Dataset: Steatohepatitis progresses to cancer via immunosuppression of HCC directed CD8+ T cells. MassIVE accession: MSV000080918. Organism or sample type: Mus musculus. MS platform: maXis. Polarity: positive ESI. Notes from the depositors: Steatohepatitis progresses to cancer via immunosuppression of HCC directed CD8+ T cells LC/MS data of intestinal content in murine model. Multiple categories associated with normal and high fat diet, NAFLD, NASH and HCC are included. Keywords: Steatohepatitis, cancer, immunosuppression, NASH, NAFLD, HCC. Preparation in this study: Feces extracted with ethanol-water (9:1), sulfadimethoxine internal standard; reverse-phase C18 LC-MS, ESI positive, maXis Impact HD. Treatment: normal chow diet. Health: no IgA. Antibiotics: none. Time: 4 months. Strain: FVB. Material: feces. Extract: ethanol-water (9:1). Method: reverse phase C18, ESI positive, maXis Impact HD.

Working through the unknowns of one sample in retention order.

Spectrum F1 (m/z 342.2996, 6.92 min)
strong (>30%): 342.2995 [C20H40NO3+ precursor]
medium (5-30%): 81.0703 [C6H9+] 88.0745 250.2584 262.2535 [C18H32N+ (loss of C2H8O3)] 280.2636 [C18H34NO+ (loss of C2H6O2)] 281.2659 298.2743 [C18H36NO2+ (loss of C2H4O)]
weak (<5%): 77.0425 133.0996 135.1159 [C10H15+] 280.2302 334.2290 340.2617
Result: Best ion formula, uncertain: C20H40NO3+.

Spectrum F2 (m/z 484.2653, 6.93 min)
strong (>30%): 299.2586 [C18H35O3+] 379.2246 [C18H36O6P+] 484.2652 [C21H43NO9P+ precursor]
medium (5-30%): 88.0390 [C3H6NO2+] 106.0491 [C3H8NO3+] 155.0136 184.0726 [C5H15NO4P+] 260.0499 300.2582 312.2489 451.3219 466.2523 481.3267 482.3275
Result: Tentatively the lipid LPS 15:0 (C21H42NO9P, [M+H]+).

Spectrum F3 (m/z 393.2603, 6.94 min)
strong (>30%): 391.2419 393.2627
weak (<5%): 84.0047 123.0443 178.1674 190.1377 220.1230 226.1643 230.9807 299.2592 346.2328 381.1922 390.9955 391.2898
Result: Best ion formula, uncertain: C21H38NaO5+. A better scan would help confirm this.

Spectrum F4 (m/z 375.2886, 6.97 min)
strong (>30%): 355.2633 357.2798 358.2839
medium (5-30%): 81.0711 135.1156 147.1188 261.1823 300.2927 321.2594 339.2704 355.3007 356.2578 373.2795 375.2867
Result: The ion is C24H39O3+.

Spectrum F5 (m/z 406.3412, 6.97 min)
strong (>30%): 333.3252 [C22H41N2+ (loss of C2H3NO2)] 406.3429 [C24H44N3O2+ precursor]
medium (5-30%): 334.3300 360.3363 [C23H42N3+ (loss of CH2O2)] 362.3593
weak (<5%): 119.0633 177.1728 307.1666 332.2074 362.2265 388.2759 389.3156 [C24H41N2O2+ (loss of NH3)] 404.3239 404.3508
Result: Likely formula C24H43N3O2 ([M+H]+, ion C24H44N3O2+). Class: Carboxylic acids and derivatives. A better scan would help confirm this.

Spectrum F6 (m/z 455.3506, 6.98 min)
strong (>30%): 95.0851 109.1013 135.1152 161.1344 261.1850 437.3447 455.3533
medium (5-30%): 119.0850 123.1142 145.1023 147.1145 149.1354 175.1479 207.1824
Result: The ion is C30H47O3+. A better scan would help confirm this.

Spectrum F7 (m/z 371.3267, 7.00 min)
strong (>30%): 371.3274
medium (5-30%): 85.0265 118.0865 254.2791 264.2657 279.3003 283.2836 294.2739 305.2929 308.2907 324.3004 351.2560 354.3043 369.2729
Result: Best ion formula, uncertain: C21H43N2O3+.

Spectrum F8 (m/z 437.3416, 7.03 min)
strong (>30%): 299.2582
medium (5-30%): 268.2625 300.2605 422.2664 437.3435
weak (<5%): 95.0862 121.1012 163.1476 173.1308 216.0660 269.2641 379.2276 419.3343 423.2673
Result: Best ion formula, uncertain: C30H45O2+. Another ion of the same compound would help confirm this. Much of the strong signal is not assigned to this ion.

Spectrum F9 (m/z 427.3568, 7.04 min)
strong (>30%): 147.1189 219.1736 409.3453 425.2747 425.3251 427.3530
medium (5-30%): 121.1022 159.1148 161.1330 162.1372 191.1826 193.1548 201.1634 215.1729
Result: Precursor loses H2O to 409.3453. Fragments with one fitting formula: 161.1330 C12H17+. No formula scored well. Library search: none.

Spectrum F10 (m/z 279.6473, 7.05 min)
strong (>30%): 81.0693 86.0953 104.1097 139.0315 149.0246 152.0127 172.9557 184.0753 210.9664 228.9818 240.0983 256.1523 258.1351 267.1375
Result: No formula scored well. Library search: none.

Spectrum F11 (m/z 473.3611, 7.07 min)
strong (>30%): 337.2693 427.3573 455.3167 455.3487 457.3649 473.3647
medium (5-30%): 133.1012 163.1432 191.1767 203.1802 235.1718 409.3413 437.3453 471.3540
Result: The ion is C30H49O4+.

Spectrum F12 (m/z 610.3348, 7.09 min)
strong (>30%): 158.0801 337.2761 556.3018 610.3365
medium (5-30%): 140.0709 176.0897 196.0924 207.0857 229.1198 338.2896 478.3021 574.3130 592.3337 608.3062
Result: Precursor loses 2 H2O to 574.3130, 3 H2O to 556.3018. Fragments with one fitting formula: 140.0709 C7H10NO2+. No formula scored well. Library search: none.

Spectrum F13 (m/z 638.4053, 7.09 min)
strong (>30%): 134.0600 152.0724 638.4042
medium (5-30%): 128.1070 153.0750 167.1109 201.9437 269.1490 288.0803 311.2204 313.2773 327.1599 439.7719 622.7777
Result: Best ion formula, uncertain: C38H56NO7+.

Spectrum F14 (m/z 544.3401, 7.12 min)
strong (>30%): 184.0730 [C5H15NO4P+] 544.3384 [C28H51NO7P+ precursor]
medium (5-30%): 124.9987 [C2H6O4P+] 185.0761 483.2503 542.3275
weak (<5%): 120.0792 146.9827 337.2765 366.7794 498.4943 507.4999 531.2977 542.3987
Result: Likely formula C28H50NO7P ([M+H]+, ion C28H51NO7P+). Class: Glycerophospholipids.

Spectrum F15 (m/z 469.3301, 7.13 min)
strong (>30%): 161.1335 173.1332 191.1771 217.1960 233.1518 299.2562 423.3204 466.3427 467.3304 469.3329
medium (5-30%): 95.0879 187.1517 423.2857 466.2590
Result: Best ion formula, uncertain: C30H45O4+.

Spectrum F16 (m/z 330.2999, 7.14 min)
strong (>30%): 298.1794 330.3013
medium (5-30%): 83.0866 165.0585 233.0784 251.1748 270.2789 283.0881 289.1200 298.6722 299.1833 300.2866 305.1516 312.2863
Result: Best ion formula, uncertain: C19H40NO3+. Much of the strong signal is not assigned to this ion.

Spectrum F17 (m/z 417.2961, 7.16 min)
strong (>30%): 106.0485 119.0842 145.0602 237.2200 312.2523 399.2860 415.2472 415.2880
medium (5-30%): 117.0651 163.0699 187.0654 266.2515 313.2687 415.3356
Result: Best ion formula, uncertain: C21H41N2O6+.

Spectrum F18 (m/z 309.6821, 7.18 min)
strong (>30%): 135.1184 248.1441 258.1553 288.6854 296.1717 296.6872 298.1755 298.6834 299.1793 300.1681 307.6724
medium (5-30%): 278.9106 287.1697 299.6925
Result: No formula scored well. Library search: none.

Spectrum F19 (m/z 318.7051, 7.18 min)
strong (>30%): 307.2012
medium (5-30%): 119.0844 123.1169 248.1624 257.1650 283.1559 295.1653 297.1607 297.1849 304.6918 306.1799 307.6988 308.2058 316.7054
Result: No formula scored well. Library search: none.

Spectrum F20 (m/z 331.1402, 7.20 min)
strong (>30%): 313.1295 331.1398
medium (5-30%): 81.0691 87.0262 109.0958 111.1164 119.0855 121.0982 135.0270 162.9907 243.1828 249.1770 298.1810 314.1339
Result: Best ion formula, uncertain: C16H19N4O4+.

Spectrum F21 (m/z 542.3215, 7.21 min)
strong (>30%): 104.1064 [C5H14NO+] 483.2476 [C23H41NaO7P+ (loss of C3H9N)] 542.3211 [C26H50NNaO7P+ precursor]
medium (5-30%): 86.0976 146.9807 [C2H5NaO4P+] 184.0731 484.2513 539.3160 539.8143
weak (<5%): 337.2781 439.2224 [C21H37NaO6P+] 480.2386 485.2707 540.3086
Result: Likely formula C26H50NO7P ([M+Na]+, ion C26H50NNaO7P+). Class: Glycerophospholipids.

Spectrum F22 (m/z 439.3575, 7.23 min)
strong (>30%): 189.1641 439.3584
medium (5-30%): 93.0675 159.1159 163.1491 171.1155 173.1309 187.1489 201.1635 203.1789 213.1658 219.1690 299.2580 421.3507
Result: The ion is C30H47O2+.

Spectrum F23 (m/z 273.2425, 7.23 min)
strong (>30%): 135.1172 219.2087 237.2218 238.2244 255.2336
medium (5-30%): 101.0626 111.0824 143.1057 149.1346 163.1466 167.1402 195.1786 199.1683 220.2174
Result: The ion is C16H33O3+.

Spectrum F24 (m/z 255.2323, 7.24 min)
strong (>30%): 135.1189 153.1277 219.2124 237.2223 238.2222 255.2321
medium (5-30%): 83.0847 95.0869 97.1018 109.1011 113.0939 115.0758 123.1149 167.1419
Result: The ion is C16H31O2+.

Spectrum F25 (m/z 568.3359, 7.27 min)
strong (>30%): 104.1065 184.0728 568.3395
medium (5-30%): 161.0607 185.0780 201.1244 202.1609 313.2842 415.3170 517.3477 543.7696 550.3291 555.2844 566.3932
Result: The ion is C30H51NO7P+. A better scan would help confirm this.

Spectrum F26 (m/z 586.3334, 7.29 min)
strong (>30%): 313.2744 [C19H37O3+] 586.3358 [C26H53NO11P+ precursor]
medium (5-30%): 122.0586 127.0364 140.0702 [C7H10NO2+] 158.0803 [C7H12NO3+] 176.0954 314.2771 439.3553 [C23H52O5P+] 514.3071 532.3012 [C26H47NO8P+ (loss of 3 H2O)] 533.3124 [C26H48NO8P+•] 561.3007 584.4197
Result: Likely formula C26H52NO11P ([M+H]+, ion C26H53NO11P+). A better scan would help confirm this.

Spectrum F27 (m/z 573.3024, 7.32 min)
strong (>30%): 313.2727 [C19H37O3+]
medium (5-30%): 155.0110 [C3H8O5P+] 184.0746 314.2757 555.2950 [C25H48O11P+ (loss of H2O)]
weak (<5%): 95.0835 239.2356 335.0731 [C9H20O11P+] 393.2421 537.2761 556.2858 570.3445 570.3754 571.3604
Result: Tentatively the lipid LPI 16:0 (C25H49O12P, [M+H]+). A better scan would help confirm this.

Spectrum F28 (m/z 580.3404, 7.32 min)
strong (>30%): 162.0223 [C5H8NO3S+] 179.0486 308.0882 [C13H14N3O6+] 580.3413 [C30H50N3O6S+ precursor]
medium (5-30%): 81.0694 [C6H9+] 83.0843 109.0996 121.1001 [C9H13+] 144.0089 233.0646 [C7H11N3O6+•] 313.2738 [C19H37O3+] 505.2973 [C29H45O5S+ (loss of CH5N3O)] 577.3608 578.3694
Result: Best ion formula, uncertain: C30H50N3O6S+.
Candidates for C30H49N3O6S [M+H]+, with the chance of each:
- CC(C)=CCCC(C)=CCCC(C)=CCCC(C)=CCNC(CCC(=O)NC(CS)C(=O)NCC(=O)O)C(=O)O, p=0.38
- CC(C)=CCCC(C)=CCCC(C)=CCCC(C)=CCSCC(NC(=O)CCC(N)C(=O)O)C(=O)NCC(=O)O, p=0.17
- other, p=0.45

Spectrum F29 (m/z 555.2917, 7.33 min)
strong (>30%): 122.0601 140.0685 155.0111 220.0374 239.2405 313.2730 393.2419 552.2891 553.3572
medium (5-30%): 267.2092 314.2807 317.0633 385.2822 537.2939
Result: Best ion formula, uncertain: C25H48O11P+. A better scan would help confirm this.
